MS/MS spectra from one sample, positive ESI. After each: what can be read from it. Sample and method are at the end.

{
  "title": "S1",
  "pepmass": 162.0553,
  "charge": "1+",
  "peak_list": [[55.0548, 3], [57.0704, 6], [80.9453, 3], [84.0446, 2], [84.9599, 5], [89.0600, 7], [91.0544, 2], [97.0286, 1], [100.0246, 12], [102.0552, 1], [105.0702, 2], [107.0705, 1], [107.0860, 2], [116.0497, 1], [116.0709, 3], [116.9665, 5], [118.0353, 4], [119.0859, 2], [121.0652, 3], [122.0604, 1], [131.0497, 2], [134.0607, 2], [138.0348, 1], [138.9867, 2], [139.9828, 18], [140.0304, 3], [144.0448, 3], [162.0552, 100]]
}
Likely formula C9H7NO2 ([M+H]+, ion C9H8NO2+). Elutes at 141 s.

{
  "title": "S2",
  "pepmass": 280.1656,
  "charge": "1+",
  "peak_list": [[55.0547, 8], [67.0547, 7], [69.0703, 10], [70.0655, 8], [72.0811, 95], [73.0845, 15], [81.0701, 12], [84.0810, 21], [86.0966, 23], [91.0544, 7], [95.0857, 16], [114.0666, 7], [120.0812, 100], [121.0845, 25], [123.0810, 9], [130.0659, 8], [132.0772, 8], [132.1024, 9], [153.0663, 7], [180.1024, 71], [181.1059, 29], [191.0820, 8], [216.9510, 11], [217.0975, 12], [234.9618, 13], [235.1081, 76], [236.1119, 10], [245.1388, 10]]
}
Losses from the precursor: C2H7N to 235.1081. Tentative formulas, best first: C14H22N3O3+ 0.55. If right, neutral C14H21N3O3, [M+H]+. Assuming C14H22N3O3+: main product ions: 235.1081 C12H15N2O3+, 217.0975 C12H13N2O2+, 191.0820 C10H11N2O2+, 180.1024 C10H14NO2+, 153.0663 C7H9N2O2+, 132.1024 C6H14NO2+, 132.0772 C4H10N3O2+, 130.0659 C9H8N+, 123.0810 C8H11O+, 120.0812 C8H10N+, 114.0666 C4H8N3O+, 95.0857 C7H11+, 91.0544 C7H7+, 86.0966 C5H12N+, 84.0810 C5H10N+, 81.0701 C6H9+, 72.0811 C4H10N+, 70.0655 C4H8N+, 69.0703 C5H9+, 67.0547 C5H7+, 55.0547 C4H7+. Elutes at 144 s.

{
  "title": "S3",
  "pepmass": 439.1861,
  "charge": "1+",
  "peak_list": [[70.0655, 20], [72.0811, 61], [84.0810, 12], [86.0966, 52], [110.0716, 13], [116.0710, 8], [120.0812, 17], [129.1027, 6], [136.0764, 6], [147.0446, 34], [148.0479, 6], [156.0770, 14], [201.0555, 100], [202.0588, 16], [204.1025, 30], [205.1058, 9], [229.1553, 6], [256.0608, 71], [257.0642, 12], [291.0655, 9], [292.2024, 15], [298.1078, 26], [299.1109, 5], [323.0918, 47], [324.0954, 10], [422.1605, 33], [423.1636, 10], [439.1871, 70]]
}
Likely formula C24H26N2O6 ([M+H]+, ion C24H27N2O6+). Elutes at 146 s.
Peaks:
439.1871 precursor
422.1605 C24H24NO6+ (loss of NH3)
323.0918 C19H15O5+
298.1078 C17H16NO4+
291.0655 C18H11O4+
256.0608 C14H10NO4+
204.1025 C12H14NO2+
201.0555 C12H9O3+
147.0446 C9H7O2+
136.0764 C8H10NO+
129.1027 C6H13N2O+
120.0812 C8H10N+
116.0710 C5H10NO2+
86.0966 C5H12N+
84.0810 C5H10N+
72.0811 C4H10N+
70.0655 C4H8N+

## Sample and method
Organism or sample type: Mus musculus
Instrument: Q-Exactive
Material: feces
Dataset: assorted dataset
MassIVE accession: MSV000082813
